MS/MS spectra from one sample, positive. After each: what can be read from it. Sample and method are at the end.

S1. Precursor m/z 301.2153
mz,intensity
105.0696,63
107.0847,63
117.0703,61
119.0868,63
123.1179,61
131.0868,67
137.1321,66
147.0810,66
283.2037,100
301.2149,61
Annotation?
Ion formula C20H29O2+; adduct and structure open. Retention time: 82 s. CE 20.

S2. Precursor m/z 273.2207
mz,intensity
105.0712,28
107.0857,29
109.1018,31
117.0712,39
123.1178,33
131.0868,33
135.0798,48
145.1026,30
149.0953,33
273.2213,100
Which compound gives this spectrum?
Ion formula C19H29O+; adduct and structure open. A better scan would help confirm this. Retention time: 82 s. CE 20.

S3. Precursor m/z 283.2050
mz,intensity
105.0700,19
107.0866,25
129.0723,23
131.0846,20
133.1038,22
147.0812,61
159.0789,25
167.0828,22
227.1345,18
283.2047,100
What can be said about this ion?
Ion formula C20H27O+; adduct and structure open. This ion alone may not settle the call. Retention time: 82 s. CE 20.

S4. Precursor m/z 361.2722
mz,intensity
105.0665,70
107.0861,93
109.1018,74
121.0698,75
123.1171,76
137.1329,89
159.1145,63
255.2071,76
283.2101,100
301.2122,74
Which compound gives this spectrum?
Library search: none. Formula: undetermined. Low-mass fragments fit 137.1329 C10H17+, 123.1171 C9H15+, 109.1018 C8H13+, 107.0861 C8H11+. Retention time: 82 s. CE 20.

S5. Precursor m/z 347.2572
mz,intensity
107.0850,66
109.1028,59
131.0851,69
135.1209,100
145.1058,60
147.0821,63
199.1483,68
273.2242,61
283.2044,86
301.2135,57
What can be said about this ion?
Ion formula C22H35O3+; adduct and structure open. A better scan would help confirm this. Much of the strong signal is not assigned to this ion. Retention time: 82 s. CE 20.

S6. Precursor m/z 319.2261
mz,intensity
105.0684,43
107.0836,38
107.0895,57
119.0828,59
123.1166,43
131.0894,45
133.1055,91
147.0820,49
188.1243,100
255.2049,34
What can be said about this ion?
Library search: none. Formula: undetermined. Low-mass fragments fit 123.1166 C9H15+. Retention time: 83 s. CE 20.

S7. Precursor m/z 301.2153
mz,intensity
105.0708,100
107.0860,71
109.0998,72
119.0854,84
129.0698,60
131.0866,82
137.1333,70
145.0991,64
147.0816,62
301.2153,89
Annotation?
Ion formula C20H29O2+; adduct and structure open. A better scan would help confirm this. Retention time: 83 s. CE 20.

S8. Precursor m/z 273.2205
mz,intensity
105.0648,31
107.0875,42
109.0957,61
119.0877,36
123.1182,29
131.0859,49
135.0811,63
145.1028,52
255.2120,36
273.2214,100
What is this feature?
Ion formula C19H29O+; adduct and structure open. Possibly formed in the source. Retention time: 83 s. CE 20.

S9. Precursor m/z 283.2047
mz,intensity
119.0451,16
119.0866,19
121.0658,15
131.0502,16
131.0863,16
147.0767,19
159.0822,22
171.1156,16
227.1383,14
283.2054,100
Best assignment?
Ion formula C20H27O+; adduct and structure open. This ion alone may not settle the call. Retention time: 84 s. CE 20.

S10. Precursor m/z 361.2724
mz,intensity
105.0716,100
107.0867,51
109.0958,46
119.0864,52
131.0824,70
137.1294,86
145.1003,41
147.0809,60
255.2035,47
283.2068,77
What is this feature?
Ion formula C23H37O3+; adduct and structure open. A better scan would help confirm this. Much of the strong signal is not assigned to this ion. Retention time: 84 s. CE 20.

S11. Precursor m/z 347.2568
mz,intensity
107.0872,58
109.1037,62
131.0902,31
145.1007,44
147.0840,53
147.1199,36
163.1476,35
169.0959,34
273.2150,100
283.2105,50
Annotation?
Ion formula C22H35O3+; adduct and structure open. Much of the strong signal is not assigned to this ion. Retention time: 84 s. CE 20.

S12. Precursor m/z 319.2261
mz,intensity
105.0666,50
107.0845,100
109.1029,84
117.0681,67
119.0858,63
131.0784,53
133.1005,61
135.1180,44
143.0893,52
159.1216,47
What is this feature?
Ion formula C20H31O3+; adduct and structure open. Much of the strong signal is not assigned to this ion. Retention time: 84 s. CE 20.

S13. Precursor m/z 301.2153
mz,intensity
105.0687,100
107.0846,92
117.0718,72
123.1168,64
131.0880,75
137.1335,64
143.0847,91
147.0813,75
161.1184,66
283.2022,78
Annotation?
Ion formula C20H29O2+; adduct and structure open. A better scan would help confirm this. Retention time: 84 s. CE 20.

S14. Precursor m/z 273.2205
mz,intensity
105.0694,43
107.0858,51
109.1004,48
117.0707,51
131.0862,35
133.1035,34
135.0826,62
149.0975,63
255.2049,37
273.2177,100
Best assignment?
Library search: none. Formula: undetermined. Low-mass fragments fit 131.0862 C10H11+, 117.0707 C9H9+, 109.1004 C8H13+, 107.0858 C8H11+, 105.0694 C8H9+. Retention time: 84 s. CE 20.

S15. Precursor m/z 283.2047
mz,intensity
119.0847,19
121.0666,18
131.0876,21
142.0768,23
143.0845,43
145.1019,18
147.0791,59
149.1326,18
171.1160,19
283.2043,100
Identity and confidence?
Ion formula probably C20H27O+. A better scan would help confirm this. Retention time: 84 s. CE 20.

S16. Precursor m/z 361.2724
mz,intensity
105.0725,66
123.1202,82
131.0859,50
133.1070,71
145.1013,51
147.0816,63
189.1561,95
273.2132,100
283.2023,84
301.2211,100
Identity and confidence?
Ion formula C23H37O3+; adduct and structure open. Much of the strong signal is not assigned to this ion. Retention time: 85 s. CE 20.

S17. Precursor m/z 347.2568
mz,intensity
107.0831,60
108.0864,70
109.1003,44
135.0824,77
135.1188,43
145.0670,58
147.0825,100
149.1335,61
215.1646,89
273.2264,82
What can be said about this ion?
Ion formula probably C22H35O3+. Much of the strong signal is not assigned to this ion. Retention time: 85 s. CE 20.

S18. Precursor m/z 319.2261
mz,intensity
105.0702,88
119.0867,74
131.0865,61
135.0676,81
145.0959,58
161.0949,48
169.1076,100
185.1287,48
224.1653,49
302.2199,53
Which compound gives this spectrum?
Ion formula probably C20H31O3+. A better scan would help confirm this. Much of the strong signal is not assigned to this ion. Retention time: 85 s. CE 20.

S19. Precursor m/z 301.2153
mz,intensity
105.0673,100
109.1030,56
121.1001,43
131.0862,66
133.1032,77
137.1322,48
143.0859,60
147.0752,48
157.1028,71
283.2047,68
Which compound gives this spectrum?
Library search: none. Formula: undetermined. Losses from the precursor: H2O to 283.2047. Low-mass fragments fit 143.0859 C11H11+, 137.1322 C10H17+, 131.0862 C10H11+. Retention time: 85 s. CE 20.

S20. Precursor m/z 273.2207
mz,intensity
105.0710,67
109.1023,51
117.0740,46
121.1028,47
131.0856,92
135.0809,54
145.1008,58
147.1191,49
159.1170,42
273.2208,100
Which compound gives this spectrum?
Ion formula probably C19H29O+. A better scan would help confirm this. Retention time: 85 s. CE 20.

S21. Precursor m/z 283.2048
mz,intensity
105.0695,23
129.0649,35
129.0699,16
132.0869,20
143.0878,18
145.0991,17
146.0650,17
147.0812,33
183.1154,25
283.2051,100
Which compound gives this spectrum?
Ion formula probably C20H27O+. Retention time: 86 s. CE 20.

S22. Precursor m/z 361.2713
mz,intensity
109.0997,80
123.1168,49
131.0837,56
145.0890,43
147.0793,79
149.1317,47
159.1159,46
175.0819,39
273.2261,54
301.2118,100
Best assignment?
Ion formula C23H37O3+; adduct and structure open. A better scan would help confirm this. Much of the strong signal is not assigned to this ion. Retention time: 86 s. CE 20.

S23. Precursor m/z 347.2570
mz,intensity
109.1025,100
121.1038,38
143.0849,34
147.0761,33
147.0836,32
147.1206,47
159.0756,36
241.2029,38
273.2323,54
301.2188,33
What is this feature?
Ion formula probably C22H35O3+. A better scan would help confirm this. Much of the strong signal is not assigned to this ion. Retention time: 86 s. CE 20.

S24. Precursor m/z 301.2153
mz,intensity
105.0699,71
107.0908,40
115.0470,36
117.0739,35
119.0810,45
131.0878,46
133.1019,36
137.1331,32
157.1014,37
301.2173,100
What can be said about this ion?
Ion formula C20H29O2+; adduct and structure open. Much of the strong signal is not assigned to this ion. Retention time: 86 s. CE 20.

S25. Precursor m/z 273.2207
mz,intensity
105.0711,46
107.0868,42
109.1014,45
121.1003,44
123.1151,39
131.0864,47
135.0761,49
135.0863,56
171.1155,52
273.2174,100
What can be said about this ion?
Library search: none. Formula: undetermined. Low-mass fragments fit 131.0864 C10H11+, 121.1003 C9H13+, 109.1014 C8H13+. Retention time: 86 s. CE 20.

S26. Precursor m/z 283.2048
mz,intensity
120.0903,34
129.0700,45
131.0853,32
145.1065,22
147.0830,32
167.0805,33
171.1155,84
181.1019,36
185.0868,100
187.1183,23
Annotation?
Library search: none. Formula: undetermined. Low-mass fragments fit 131.0853 C10H11+, 129.0700 C10H9+. Retention time: 86 s. CE 20.

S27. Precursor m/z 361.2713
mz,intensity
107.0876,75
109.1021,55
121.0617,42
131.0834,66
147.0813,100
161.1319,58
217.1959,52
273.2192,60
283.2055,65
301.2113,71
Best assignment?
Ion formula probably C23H37O3+. Much of the strong signal is not assigned to this ion. Retention time: 87 s. CE 20.

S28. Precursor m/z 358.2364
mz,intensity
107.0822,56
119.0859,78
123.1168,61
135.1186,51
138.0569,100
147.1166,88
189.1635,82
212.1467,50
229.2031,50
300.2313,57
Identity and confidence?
Ion formula probably C22H32NO3+. Much of the strong signal is not assigned to this ion. Retention time: 87 s. CE 20.

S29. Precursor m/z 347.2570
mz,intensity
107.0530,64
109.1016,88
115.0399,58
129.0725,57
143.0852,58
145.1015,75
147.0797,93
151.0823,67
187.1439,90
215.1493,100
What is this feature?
Ion formula probably C22H35O3+. Much of the strong signal is not assigned to this ion. Retention time: 87 s. CE 20.

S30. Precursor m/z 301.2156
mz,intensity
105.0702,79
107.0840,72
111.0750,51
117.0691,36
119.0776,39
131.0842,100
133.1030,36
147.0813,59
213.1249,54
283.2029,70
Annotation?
Ion formula C20H29O2+; adduct and structure open. A better scan would help confirm this. Much of the strong signal is not assigned to this ion. Retention time: 87 s. CE 20.

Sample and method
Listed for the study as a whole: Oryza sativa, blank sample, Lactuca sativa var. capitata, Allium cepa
Mass spectrometer: Waters Xevo G2 Q-Tof
Sample: tissue: spike inflorescence; organism: Zingiber mioga
Data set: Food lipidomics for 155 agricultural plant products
